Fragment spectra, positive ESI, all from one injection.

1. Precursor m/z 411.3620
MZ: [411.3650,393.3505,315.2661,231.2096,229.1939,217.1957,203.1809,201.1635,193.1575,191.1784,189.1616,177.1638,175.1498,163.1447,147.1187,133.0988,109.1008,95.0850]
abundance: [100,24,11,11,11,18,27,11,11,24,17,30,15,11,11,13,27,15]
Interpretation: Losses from the precursor: H2O to 393.3505. Low-mass fragments fit 109.1008 C8H13+, 95.0850 C7H11+. It comes off at 6.5 min.

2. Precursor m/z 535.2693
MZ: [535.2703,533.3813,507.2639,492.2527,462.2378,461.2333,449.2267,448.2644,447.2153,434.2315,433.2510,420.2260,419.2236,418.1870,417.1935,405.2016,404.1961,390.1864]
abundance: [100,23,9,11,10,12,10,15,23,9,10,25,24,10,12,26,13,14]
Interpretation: Unknown. It comes off at 7.0 min.

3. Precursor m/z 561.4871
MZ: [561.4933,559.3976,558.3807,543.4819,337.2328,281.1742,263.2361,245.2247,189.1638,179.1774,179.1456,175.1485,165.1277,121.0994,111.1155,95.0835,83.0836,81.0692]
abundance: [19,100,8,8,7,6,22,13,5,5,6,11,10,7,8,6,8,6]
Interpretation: Ion formula C36H65O4+; adduct and structure open. This scan alone may not settle the call. It comes off at 6.5 min.

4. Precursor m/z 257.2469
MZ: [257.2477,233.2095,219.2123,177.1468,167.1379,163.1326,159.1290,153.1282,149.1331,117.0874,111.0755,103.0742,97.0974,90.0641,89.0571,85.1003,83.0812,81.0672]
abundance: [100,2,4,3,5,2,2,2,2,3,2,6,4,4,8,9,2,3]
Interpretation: Ion formula C16H33O2+; adduct and structure open. It comes off at 6.9 min.

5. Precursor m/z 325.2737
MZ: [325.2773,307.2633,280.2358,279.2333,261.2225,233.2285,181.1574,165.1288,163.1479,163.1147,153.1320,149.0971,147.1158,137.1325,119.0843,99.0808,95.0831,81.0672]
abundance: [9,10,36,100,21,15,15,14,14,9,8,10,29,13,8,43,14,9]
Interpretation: Tentative composition C20H37O3+. This scan alone may not settle the call. It comes off at 6.8 min.

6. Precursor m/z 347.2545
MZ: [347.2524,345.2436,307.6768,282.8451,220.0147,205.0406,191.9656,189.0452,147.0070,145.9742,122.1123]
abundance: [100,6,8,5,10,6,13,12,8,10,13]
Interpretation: Tentative composition C20H36NaO3+. Another ion of the same compound would help confirm this. It comes off at 6.7 min.

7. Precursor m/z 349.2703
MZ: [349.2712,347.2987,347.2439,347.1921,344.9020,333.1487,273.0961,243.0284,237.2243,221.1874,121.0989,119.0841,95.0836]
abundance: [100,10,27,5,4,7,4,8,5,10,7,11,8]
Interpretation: Ion formula C20H38NaO3+; adduct and structure open. Another ion of the same compound would help confirm this. It comes off at 6.5 min.

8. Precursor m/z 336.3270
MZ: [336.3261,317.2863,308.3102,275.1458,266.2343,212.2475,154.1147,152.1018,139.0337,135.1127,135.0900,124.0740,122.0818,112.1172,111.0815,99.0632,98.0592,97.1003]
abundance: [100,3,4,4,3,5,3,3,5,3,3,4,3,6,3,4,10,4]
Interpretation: Tentative composition C22H42NO+. This scan alone may not settle the call. It comes off at 7.6 min.

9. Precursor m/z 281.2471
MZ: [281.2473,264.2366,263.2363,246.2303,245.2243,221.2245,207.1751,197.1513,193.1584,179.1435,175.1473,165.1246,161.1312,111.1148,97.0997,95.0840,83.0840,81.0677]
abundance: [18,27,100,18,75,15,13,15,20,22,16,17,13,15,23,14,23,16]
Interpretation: Ion formula C18H33O2+; adduct and structure open. This scan alone may not settle the call. It comes off at 6.5 min.

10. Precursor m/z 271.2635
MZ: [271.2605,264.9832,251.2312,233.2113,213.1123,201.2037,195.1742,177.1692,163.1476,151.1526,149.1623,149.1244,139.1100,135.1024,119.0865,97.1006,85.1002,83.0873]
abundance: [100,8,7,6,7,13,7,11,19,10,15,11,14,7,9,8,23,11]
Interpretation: Likely formula C17H34O2 ([M+H]+, ion C17H35O2+). It comes off at 7.2 min.

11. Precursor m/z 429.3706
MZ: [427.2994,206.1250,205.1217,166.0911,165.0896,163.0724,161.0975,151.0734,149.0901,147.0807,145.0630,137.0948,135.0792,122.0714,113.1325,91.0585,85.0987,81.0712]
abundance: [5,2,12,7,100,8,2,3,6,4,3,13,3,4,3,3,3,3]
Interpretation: Likely formula C29H48O2 ([M+H]+, ion C29H49O2+). Estimated probability 0.81. It comes off at 7.5 min.
Chance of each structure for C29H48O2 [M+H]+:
Cc1c(C)c2c(c(C)c1O)CCC(C)(C=CCC(C)CCCC(C)CCCC(C)C)O2 0.19
Cc1c(C)c2c(c(C)c1O)CCC(C)(CCCC(C)CCCC(C)CCC1CC1C)O2 0.05
C=C(C)C(CCC(C)CCCC(C)C)CCC1(C)CCc2c(C)c(O)c(C)c(C)c2O1 0.04
CCCCCCCCCCCCCC=CCC1(C)CCc2c(C)c(O)c(C)c(C)c2O1 0.03
other 0.69
Peaks:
m/z 137.0948 C9H13O+
m/z 147.0807 C10H11O+
m/z 165.0896 C10H13O2+
m/z 205.1217 C13H17O2+

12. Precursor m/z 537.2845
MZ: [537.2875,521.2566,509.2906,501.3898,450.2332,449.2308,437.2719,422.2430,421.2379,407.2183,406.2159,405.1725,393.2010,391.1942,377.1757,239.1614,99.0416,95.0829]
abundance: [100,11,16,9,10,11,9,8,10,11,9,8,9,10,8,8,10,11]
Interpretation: Tentative composition C33H37N4O3+. This scan alone may not settle the call. Estimated probability 0.73. It comes off at 6.4 min.
Peaks:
m/z 239.1614 C12H21N3O2+•
m/z 377.1757 C25H21N4+
m/z 391.1942 C28H25NO+•
m/z 393.2010 C23H27N3O3+•
m/z 405.1725 C28H23NO2+•
m/z 406.2159 C29H28NO+
m/z 407.2183 C24H29N3O3+•
m/z 421.2379 C28H29N4+
m/z 422.2430 C25H32N3O3+
m/z 437.2719 C31H35NO+•
m/z 449.2308 C29H29N4O+
m/z 509.2906 C32H37N4O2+
m/z 537.2875 C33H37N4O3+ precursor

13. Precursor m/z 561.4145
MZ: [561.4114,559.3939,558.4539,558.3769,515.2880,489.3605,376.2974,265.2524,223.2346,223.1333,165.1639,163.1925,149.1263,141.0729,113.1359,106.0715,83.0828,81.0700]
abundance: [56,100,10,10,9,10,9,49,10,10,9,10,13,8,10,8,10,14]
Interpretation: Tentative composition C34H57O6+. It comes off at 7.1 min.

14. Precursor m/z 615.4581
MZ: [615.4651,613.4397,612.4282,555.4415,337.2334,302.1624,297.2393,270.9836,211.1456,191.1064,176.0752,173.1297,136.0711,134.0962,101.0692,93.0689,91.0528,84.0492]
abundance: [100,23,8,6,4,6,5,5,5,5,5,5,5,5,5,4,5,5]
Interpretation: Low-mass fragments fit 134.0962 C9H12N+, 93.0689 C7H9+. It comes off at 7.4 min.

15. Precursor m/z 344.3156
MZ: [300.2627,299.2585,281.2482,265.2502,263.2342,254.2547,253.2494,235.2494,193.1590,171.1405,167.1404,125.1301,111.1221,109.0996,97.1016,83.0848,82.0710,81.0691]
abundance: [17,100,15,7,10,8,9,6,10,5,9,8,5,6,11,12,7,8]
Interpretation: Likely formula C20H38O3 ([M+NH4]+, ion C20H42NO3+). Estimated probability 0.76. It comes off at 7.1 min.
Peaks:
m/z 81.0691 C6H9+
m/z 83.0848 C6H11+
m/z 97.1016 C7H13+
m/z 265.2502 C18H33O+
m/z 281.2482 C18H33O2+
m/z 299.2585 C18H35O3+

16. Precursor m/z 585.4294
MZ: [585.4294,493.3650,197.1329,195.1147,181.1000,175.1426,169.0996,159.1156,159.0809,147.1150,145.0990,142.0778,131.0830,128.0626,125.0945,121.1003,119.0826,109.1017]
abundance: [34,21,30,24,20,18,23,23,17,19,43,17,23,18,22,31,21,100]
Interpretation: Ion formula C40H57O3+; adduct and structure open. This scan alone may not settle the call. It comes off at 7.2 min.

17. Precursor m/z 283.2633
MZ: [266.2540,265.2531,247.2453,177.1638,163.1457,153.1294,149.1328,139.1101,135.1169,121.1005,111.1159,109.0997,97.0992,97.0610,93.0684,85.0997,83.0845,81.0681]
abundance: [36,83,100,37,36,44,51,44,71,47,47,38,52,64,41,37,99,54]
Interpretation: Ion formula C18H35O2+; adduct and structure open. This scan alone may not settle the call. It comes off at 7.0 min.

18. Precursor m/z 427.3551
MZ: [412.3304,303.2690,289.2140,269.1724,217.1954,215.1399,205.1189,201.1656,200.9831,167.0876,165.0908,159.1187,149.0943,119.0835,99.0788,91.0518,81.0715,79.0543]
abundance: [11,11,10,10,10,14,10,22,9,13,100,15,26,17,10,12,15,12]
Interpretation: Tentative composition C29H47O2+. It comes off at 6.7 min.

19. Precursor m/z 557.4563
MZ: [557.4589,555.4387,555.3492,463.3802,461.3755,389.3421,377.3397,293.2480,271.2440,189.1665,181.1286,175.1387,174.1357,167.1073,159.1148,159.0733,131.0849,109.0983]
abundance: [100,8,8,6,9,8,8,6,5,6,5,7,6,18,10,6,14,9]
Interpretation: Low-mass fragments fit 131.0849 C10H11+. It comes off at 7.3 min.

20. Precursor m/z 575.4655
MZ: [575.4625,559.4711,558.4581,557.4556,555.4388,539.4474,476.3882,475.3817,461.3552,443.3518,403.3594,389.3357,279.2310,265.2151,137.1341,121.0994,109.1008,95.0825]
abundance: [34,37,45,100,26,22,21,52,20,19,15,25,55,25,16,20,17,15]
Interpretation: Tentative composition C36H63O5+. It comes off at 7.7 min.

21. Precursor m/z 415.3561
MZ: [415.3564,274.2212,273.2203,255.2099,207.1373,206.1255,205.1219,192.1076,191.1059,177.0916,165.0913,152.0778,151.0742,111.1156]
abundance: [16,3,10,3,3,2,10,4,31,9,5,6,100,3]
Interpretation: Tentative composition C28H47O2+. Estimated probability 0.87. It comes off at 7.2 min.
Chance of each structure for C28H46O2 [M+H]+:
CC(C)=CCCC(C)CCCC(C)CCCC1(C)CCc2cc(O)c(C)c(C)c2O1 0.28
CC(C)=CCCC(C)CCCC(C)CCCC1(C)CCc2c(C)c(O)cc(C)c2O1 0.13
other 0.59
Peaks:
m/z 151.0742 C9H11O2+
m/z 165.0913 C10H13O2+
m/z 191.1059 C12H15O2+
m/z 205.1219 C13H17O2+
m/z 273.2203 C19H29O+
m/z 415.3564 C28H47O2+ precursor

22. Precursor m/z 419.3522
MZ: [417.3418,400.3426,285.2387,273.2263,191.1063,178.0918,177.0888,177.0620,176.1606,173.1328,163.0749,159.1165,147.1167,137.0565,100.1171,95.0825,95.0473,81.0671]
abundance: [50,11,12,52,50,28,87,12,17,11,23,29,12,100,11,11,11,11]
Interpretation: Tentative composition C27H47O3+. Some main peaks are unassigned, so the spectrum may be mixed. It comes off at 7.0 min.

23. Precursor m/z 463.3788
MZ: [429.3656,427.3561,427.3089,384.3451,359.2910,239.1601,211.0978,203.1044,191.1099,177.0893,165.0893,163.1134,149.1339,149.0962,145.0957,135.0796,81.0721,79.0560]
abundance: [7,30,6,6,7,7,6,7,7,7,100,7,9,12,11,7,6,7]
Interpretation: Likely formula C29H50O4 ([M+H]+, ion C29H51O4+). Some main peaks are unassigned, so the spectrum may be mixed. It comes off at 6.7 min.

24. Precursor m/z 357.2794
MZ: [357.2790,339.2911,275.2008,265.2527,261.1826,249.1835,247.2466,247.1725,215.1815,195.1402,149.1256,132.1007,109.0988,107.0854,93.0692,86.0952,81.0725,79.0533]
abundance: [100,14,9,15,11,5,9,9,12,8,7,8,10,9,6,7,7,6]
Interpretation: Low-mass fragments fit 107.0854 C8H11+, 93.0692 C7H9+, 86.0952 C5H12N+, 79.0533 C6H7+. Often a marker: 86.0952 (leucine or isoleucine immonium); isomers are possible. It comes off at 6.5 min.

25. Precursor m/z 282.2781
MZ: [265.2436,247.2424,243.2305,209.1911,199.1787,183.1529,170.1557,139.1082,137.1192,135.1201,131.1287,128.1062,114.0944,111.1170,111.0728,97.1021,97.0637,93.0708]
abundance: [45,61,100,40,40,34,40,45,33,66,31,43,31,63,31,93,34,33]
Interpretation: Low-mass fragments fit 111.1170 C8H15+. It comes off at 6.4 min.

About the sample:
Sample origin: Homo sapiens
MS platform: maXis
Study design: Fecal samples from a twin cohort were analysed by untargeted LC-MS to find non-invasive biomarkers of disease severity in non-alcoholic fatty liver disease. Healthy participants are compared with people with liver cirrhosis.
Run details: clinical group: liver cirrhosis; material: feces; method: reverse phase C18, ESI positive, maXis II; extract: methanol-water (1:1)
Study: twin study
